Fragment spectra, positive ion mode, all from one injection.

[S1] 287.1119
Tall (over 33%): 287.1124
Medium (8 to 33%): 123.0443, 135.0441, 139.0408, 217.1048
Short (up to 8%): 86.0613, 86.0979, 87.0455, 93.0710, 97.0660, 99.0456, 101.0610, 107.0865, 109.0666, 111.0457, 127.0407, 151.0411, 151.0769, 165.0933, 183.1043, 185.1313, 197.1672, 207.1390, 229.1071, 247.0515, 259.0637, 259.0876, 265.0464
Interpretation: Low-mass fragments fit 123.0443 C7H7O2+. Formula: undetermined. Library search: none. RT 90 s.

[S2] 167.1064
Tall (over 33%): 81.0704 [C6H9+], 84.9603, 95.0860 [C7H11+], 107.0859 [C8H11+], 109.0651 [C7H9O+], 121.1014 [C9H13+], 123.0806 [C8H11O+], 139.0515, 141.0546, 167.1066 [C10H15O2+ precursor]
Medium (8 to 33%): 79.0548 [C6H7+], 85.0653 [C5H9O+], 93.0703 [C7H9+], 97.0653 [C6H9O+], 102.9707, 105.0703 [C8H9+], 109.0288 [C6H5O2+], 116.9664, 121.0649 [C8H9O+], 123.1170 [C9H15+], 125.0599 [C7H9O2+], 125.0977, 126.0439, 131.0856 [C10H11+], 146.0413, 149.0599, 149.0962 [C10H13O+], 151.0753 [C9H11O2+]
Interpretation: Likely formula C10H14O2 ([M+H]+, ion C10H15O2+). (p = 0.89). RT 91 s.

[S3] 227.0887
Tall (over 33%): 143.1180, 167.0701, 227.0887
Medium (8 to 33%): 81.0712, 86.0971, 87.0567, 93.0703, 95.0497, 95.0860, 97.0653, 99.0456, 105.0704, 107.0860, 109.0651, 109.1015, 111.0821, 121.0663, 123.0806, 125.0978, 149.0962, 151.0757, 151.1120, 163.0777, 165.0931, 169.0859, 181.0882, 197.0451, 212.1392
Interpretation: Low-mass fragments fit 97.0653 C6H9O+, 95.0860 C7H11+. Formula: undetermined. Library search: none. RT 94 s.

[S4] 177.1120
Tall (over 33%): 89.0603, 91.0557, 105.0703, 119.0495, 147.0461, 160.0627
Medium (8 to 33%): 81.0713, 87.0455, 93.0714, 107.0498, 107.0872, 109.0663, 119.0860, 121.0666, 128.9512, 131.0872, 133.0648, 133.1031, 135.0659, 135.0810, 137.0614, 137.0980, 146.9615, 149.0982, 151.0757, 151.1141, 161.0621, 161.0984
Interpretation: Ion formula probably C8H17O4+. Much of the strong signal is not assigned to this ion. RT 95 s.

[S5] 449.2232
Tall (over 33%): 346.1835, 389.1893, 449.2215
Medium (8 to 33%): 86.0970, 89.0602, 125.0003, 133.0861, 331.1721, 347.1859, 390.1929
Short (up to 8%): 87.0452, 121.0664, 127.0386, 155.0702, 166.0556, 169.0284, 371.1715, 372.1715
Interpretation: Low-mass fragments fit 89.0602 C4H9O2+, 86.0970 C5H12N+. Formula: undetermined. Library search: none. RT 96 s.

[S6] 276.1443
Tall (over 33%): 116.0345 [C4H6NO3+], 162.0397 [C5H8NO5+]
Medium (8 to 33%): 135.0443 [C8H7O2+], 142.0777 [C11H10+•]
Short (up to 8%): 81.0712, 88.0399 [C3H6NO2+], 95.0504, 95.0867, 97.0663, 99.0456, 107.0494 [C7H7O+], 109.0664, 111.0817, 117.0392, 129.0707, 131.0834, 132.0672, 134.0467, 151.0773, 163.0453, 174.9715, 230.1422, 241.1101, 258.1378
Interpretation: Ion formula probably C12H22NO6+. (p = 0.69). RT 97 s.

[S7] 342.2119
Tall (over 33%): 89.0602 [C4H9O2+], 103.0394 [C4H7O3+], 133.0860, 181.0494 [C9H9O4+], 297.1541 [C12H25O8+]
Medium (8 to 33%): 87.0446 [C4H7O2+], 131.0704 [C6H11O3+], 147.0652 [C6H11O4+], 163.0964 [C7H15O4+], 175.0965 [C8H15O4+], 177.1120, 191.0912, 251.1486 [C11H23O6+], 269.1592 [C11H25O7+], 279.1435 [C12H23O7+], 298.1577, 342.2117 [C14H32NO8+ precursor]
Short (up to 8%): 81.0341 [C5H5O+], 85.0289 [C4H5O2+], 103.0757 [C5H11O2+], 104.0425, 140.0468, 155.0704 [C8H11O3+], 165.1125 [C7H17O4+], 182.0530, 235.1176, 283.1752 [C12H27O7+], 325.0922
Interpretation: Likely formula C14H28O8 ([M+NH4]+, ion C14H32NO8+). (p = 0.85). RT 98 s.
Structure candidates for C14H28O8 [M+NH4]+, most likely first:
CCOC(=O)COCCOCCOCCOCCOCCO, p=12%
other, p=88%

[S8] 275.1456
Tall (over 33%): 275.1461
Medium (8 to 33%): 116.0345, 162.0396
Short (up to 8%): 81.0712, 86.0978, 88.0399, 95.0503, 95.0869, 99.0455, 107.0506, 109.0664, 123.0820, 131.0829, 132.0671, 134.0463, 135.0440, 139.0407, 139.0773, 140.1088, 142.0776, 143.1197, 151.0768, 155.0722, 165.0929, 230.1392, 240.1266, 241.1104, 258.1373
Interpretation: Ion formula C11H24NaO6+; adduct and structure open. This ion alone may not settle the call. RT 99 s.

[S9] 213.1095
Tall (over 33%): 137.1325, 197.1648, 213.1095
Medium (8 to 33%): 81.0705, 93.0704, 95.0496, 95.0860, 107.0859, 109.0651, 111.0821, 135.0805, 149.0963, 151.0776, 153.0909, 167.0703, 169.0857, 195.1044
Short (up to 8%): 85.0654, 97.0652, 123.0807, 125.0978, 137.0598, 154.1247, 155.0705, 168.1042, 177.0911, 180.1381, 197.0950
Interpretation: Low-mass fragments fit 155.0705 C8H11O3+, 85.0654 C5H9O+. Formula: undetermined. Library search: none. RT 99 s.

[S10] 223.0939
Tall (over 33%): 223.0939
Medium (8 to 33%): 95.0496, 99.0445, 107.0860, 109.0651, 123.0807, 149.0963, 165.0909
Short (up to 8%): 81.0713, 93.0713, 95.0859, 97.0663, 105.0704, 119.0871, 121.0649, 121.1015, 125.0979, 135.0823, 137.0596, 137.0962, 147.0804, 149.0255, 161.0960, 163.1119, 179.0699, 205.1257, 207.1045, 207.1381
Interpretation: Likely formula C10H16O4 ([M+Na]+, ion C10H16NaO4+). RT 100 s.

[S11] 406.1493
Tall (over 33%): 151.0389 [C8H7O3+], 303.0861 [C16H15O6+], 347.1674
Medium (8 to 33%): 104.0710 [C4H10NO2+], 123.0442 [C7H7O2+], 139.0390 [C7H7O3+], 304.0895
Short (up to 8%): 86.0606, 87.0446 [C4H7O2+], 89.0602, 147.0439 [C9H7O2+], 152.0422, 153.0541, 163.0390, 165.0547 [C9H9O3+], 181.0494 [C9H9O4+], 193.0495 [C10H9O4+], 217.0860, 285.0754 [C16H13O5+], 305.0925, 348.1703
Interpretation: Likely formula C20H23NO8 ([M+H]+, ion C20H24NO8+). (p = 0.75). RT 100 s.
Structure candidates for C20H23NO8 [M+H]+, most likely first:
O=C(O)CCCNCc1c(O)cc(O)c2c1OC(c1ccc(O)c(O)c1)C(O)C2 (in silico), p=14%
other, p=86%

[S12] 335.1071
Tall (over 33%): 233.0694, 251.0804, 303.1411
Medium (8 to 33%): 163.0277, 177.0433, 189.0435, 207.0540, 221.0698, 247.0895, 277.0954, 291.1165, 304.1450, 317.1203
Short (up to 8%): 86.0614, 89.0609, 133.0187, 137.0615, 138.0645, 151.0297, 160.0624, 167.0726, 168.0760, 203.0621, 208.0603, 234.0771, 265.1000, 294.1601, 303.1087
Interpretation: Likely metal adduct ion. (p = 0.53). RT 100 s.

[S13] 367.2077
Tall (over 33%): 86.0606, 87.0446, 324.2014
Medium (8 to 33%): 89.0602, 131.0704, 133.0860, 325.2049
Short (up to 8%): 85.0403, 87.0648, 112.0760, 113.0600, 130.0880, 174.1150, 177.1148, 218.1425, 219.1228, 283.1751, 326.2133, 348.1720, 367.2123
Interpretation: Low-mass fragments fit 131.0704 C6H11O3+, 112.0760 C6H10NO+, 89.0602 C4H9O2+, 87.0446 C4H7O2+, 86.0606 C4H8NO+. Commonly read as 89.0602 (polyethylene glycol unit), though other structures fit. Candidate ion formulas, none certain: C15H31N2O8+ (82% of fragment height). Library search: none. RT 102 s.

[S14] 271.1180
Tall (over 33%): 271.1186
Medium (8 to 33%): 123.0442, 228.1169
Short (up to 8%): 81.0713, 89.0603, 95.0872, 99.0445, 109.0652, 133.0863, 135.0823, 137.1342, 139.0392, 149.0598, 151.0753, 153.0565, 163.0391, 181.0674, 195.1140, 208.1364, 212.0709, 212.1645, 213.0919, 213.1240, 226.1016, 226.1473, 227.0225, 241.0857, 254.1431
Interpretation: Low-mass fragments fit 139.0392 C7H7O3+, 123.0442 C7H7O2+, 109.0652 C7H9O+, 99.0445 C5H7O2+, 89.0603 C4H9O2+. Commonly read as 89.0603 (polyethylene glycol unit), though other structures fit. Formula: undetermined. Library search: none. RT 103 s.

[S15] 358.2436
Tall (over 33%): 87.0446 [C4H7O2+], 175.0965 [C8H15O4+]
Medium (8 to 33%): 89.0602 [C4H9O2+], 131.0704 [C6H11O3+], 263.1488 [C12H23O6+]
Short (up to 8%): 86.0979, 88.0489, 95.0507, 103.0405, 113.0600 [C6H9O2+], 133.0861, 157.0862, 176.1026, 185.0836, 219.1225, 264.1526, 307.1752, 358.2439 [C15H36NO8+ precursor]
Interpretation: Ion formula probably C15H36NO8+. This scan alone may not settle the call. (p = 0.67). RT 103 s.

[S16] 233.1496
Tall (over 33%): 85.0402 [C3H5N2O+], 154.1226 [C9H16NO+], 233.1494 [C10H21N2O4+ precursor]
Medium (8 to 33%): 83.0869, 95.0870, 98.0241 [C4H4NO2+], 115.0519, 155.0723, 155.1066 [C9H15O2+], 157.0862 [C8H13O3+], 172.1356, 173.0809 [C8H13O4+], 199.0995, 217.1104
Short (up to 8%): 81.0713, 93.0704 [C7H9+], 97.0654 [C6H9O+], 101.0614, 103.0518, 109.1026, 111.0444 [C6H7O2+], 111.0821, 137.0977, 139.0754 [C8H11O2+], 153.0909 [C9H13O2+], 155.1281, 185.0836, 211.0578
Interpretation: Ion formula probably C10H21N2O4+. (p = 0.65). RT 105 s.

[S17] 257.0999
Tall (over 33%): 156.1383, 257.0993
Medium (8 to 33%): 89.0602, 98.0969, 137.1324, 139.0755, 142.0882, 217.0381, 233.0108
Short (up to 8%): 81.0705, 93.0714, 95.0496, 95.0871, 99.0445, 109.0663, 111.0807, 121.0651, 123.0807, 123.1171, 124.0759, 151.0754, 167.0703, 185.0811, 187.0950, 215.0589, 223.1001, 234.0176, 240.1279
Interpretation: Ion formula probably C10H18NaO6+. This ion alone may not settle the call. RT 106 s.

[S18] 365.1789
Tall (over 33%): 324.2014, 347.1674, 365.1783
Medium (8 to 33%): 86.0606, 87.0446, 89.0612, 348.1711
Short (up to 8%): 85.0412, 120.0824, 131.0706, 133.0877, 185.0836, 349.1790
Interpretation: Low-mass fragments fit 87.0446 C4H7O2+, 86.0606 C4H8NO+. Formula: undetermined. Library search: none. RT 107 s.

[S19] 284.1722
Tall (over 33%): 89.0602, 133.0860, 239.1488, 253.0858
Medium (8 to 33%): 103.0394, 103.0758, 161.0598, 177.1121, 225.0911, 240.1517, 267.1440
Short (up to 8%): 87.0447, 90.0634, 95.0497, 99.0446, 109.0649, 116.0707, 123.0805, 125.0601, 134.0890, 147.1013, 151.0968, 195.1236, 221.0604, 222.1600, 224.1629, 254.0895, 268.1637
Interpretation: Low-mass fragments fit 103.0758 C5H11O2+, 89.0602 C4H9O2+. Commonly read as 89.0602 (polyethylene glycol unit), though other structures fit. Formula: undetermined. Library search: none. RT 107 s.

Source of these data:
Listed for the study as a whole: Homo sapiens, environmental samples
Instrument: Orbitrap (Q-Exactive)
Study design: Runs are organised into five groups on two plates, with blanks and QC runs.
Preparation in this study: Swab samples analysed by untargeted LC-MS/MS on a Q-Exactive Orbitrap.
Material: swab
